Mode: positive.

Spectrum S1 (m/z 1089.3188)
>20%: m/z 355.0610 356.0692 [C22H12O5+•] 357.0675 [C11H17O13+] 429.1646 [C34H21+] 431.1207 [C18H23O12+] 503.1319 505.2153 1040.1493 1054.2535
<20%: m/z 281.0232
ID: Ion formula probably C54H57O24+. Retention time: 3752 s.

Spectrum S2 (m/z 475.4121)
>20%: m/z 419.3885 [C28H51O2+ loss of C3H4O] 457.4995
<20%: m/z 166.9901 303.2409 317.1976 321.2628 417.3954 418.3894 458.4731 459.3433
ID: Ion formula probably C31H55O3+. A better scan would help confirm this. Retention time: 3745 s.

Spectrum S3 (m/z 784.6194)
>20%: m/z 390.3419 418.4077 446.4252
<20%: m/z 339.3627 [C23H47O+] 364.3508 395.4433 421.4340 643.7490 725.6647 766.7229
ID: The ion is C45H87NO7P+. Likely class: Glycerophospholipids. A better scan would help confirm this. Retention time: 3783 s.

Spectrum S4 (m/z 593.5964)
>20%: m/z 309.3272 [C20H41N2+] 310.3107 [C20H40NO+] 327.3374 [C20H43N2O+]
<20%: m/z 593.5992 [C38H77N2O2+ (precursor)]
ID: Likely CCCCCCCCCCCCCCCCCC(=O)NCCNC(=O)CCCCCCCCCCCCCCCCC or a close isomer (C38H76N2O2, [M+H]+). Likely class: Fatty Acyls. Retention time: 3767 s.
Candidates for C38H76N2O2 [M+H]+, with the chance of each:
CCCCCCCCCCCCCCCCCC(=O)NCCNC(=O)CCCCCCCCCCCCCCCCC, p=0.75
not listed, p=0.25

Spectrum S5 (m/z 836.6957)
>20%: m/z 280.3004 [C19H38N+] 292.3002 [C20H38N+]
<20%: m/z 146.9821 184.0736 252.2690 264.2691 [C18H34N+] 293.3036 310.3108 [C20H40NO+] 653.6044 654.6161
ID: Tentatively the lipid HexCer 44:3;O2 (C50H93NO8, [M+H]+). Retention time: 3760 s.

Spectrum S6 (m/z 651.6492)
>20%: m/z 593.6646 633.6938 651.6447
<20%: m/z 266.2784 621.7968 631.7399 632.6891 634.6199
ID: Likely inorganic or metal-containing ion. Retention time: 3772 s.

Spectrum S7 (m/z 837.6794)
>20%: m/z 146.9820 [C2H5NaO4P+] 654.6158 [C42H81NNaO2+ loss of C5H14NO4P] 778.6089 [C44H86NNaO6P+ loss of C3H9N]
<20%: m/z 184.0735 632.6348 655.6270 779.6200
ID: Probably SM 42:1;O2, C47H95N2O6P, as [M+Na]+. Retention time: 3715 s.

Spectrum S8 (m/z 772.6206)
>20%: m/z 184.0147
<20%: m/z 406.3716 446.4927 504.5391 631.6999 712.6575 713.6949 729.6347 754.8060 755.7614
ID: Ion formula probably C44H87NO7P+. A better scan would help confirm this. Retention time: 3799 s.

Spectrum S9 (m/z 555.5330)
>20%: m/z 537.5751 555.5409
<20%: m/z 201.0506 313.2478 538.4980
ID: Ion formula probably C35H71O4+. A better scan would help confirm this. Much of the strong signal is not assigned to this ion. Retention time: 3803 s.

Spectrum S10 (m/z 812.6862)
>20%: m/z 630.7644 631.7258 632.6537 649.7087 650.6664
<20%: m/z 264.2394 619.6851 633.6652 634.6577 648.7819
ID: Ion formula probably C48H95NO6P+. This ion alone may not settle the call. Retention time: 3768 s.

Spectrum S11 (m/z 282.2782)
>20%: m/z 247.2425 [C18H31+ loss of H2O + NH3] 265.2531 [C18H33O+ loss of NH3] 282.2796 [C18H36NO+ (precursor)]
<20%: m/z 95.0854 [C7H11+ loss of C11H25NO] 97.1011 [C7H13+ loss of C11H23NO] 111.1169 [C8H15+ loss of C10H21NO] 114.0915 [C6H12NO+ loss of C12H24] 128.1072 [C7H14NO+ loss of C11H22] 135.1171 [C10H15+ loss of C8H21NO] 149.1328 [C11H17+ loss of C7H19NO]
ID: Tentatively the lipid FA 18:1 amide (C18H35NO, [M+H]+). Retention time: 3807 s.

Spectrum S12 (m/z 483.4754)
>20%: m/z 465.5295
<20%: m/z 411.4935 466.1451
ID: Ion formula probably C31H63O3+. A better scan would help confirm this. Much of the strong signal is not assigned to this ion. Retention time: 3764 s.

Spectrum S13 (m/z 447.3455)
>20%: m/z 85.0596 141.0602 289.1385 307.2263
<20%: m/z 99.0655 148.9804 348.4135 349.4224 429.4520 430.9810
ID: Ion formula probably C28H47O4+. A better scan would help confirm this. Much of the strong signal is not assigned to this ion. Retention time: 3784 s.

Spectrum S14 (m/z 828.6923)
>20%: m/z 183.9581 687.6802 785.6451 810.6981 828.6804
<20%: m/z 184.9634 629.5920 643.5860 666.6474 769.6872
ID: Ion formula probably C48H94NO9+. A better scan would help confirm this. Much of the strong signal is not assigned to this ion. Retention time: 3758 s.

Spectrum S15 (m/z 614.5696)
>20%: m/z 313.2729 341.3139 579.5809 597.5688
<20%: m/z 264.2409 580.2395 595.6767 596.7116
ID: The ion is C37H76NO5+. A better scan would help confirm this. Retention time: 3802 s.

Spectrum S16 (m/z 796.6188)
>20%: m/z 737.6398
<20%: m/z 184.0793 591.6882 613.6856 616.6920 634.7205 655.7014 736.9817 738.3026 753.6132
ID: Ion formula probably C44H88NNaO7P+. A better scan would help confirm this. Much of the strong signal is not assigned to this ion. Retention time: 3720 s.

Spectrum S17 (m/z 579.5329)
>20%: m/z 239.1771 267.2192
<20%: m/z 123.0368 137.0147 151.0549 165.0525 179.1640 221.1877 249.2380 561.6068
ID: The ion is C37H71O4+. A better scan would help confirm this. Retention time: 3802 s.

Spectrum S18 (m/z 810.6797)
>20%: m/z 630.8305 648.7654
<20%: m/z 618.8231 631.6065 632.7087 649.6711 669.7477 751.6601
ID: Ion formula probably C48H92NO8+. A better scan would help confirm this. Much of the strong signal is not assigned to this ion. Retention time: 3760 s.

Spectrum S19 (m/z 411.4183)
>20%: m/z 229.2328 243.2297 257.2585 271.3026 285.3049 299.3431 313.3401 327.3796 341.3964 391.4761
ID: Ion formula probably C27H55O2+. A better scan would help confirm this. Much of the strong signal is not assigned to this ion. Retention time: 3765 s.

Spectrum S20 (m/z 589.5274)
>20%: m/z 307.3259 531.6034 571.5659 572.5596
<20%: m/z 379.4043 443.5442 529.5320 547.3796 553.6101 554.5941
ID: Likely inorganic or metal-containing ion. Retention time: 3746 s.

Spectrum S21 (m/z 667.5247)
>20%: m/z 341.3050 [C21H41O3+] 667.5297 [C41H72NaO5+ (precursor)]
<20%: m/z 95.0855 [C7H11+] 264.2685 282.2792 299.1795 327.1747 327.2295 [C20H32NaO2+] 361.2754 [C23H37O3+] 383.2561 [C23H36NaO3+]
ID: Ion formula probably C41H72NaO5+. Retention time: 3715 s.

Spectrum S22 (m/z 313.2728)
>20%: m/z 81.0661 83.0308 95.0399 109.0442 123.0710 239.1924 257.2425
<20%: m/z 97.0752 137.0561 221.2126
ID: Ion formula probably C19H37O3+. A better scan would help confirm this. Much of the strong signal is not assigned to this ion. Retention time: 3804 s.

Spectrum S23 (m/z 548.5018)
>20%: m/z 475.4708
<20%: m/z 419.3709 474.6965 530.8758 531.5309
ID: The ion is C35H66NO3+. A better scan would help confirm this. Retention time: 3736 s.

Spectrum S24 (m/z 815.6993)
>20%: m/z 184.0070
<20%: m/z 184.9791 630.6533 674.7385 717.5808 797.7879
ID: Ion formula probably C47H96N2O6P+. A better scan would help confirm this. Retention time: 3788 s.

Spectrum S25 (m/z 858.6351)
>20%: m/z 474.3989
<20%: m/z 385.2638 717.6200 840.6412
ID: The ion is C51H89NO7P+. Likely class: Glycerophospholipids. A better scan would help confirm this. Retention time: 3776 s.

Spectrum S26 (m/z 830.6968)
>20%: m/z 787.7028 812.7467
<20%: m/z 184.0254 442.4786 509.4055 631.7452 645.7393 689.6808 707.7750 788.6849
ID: Ion formula probably C48H97NO7P+. Much of the strong signal is not assigned to this ion. Retention time: 3768 s.

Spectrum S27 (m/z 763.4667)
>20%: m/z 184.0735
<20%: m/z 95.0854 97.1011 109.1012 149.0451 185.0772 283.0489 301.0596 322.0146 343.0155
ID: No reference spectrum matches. No formula scored well. Low-mass fragments fit 109.1012 C8H13+, 97.1011 C7H13+, 95.0854 C7H11+. Retention time: 3808 s.

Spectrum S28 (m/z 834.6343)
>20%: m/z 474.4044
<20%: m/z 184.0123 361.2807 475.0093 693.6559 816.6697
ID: Ion formula probably C49H89NO7P+. A better scan would help confirm this. Retention time: 3797 s.

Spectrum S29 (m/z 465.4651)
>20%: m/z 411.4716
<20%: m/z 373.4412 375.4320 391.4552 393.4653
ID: Ion formula probably C31H61O2+. This ion alone may not settle the call. Much of the strong signal is not assigned to this ion. Retention time: 3763 s.

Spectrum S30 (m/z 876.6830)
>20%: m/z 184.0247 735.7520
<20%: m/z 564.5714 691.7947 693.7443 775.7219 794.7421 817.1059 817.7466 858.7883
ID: Ion formula probably C52H95NO7P+. A better scan would help confirm this. Retention time: 3739 s.

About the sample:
Species: Homo sapiens
Instrument: LTQ Orbitrap Velos
This injection: treatment: MERS-CoV expressing RFP infection; method: lipidomics, positive mode; material: Calu-3 2B4 cells; time: 3 hours
Study: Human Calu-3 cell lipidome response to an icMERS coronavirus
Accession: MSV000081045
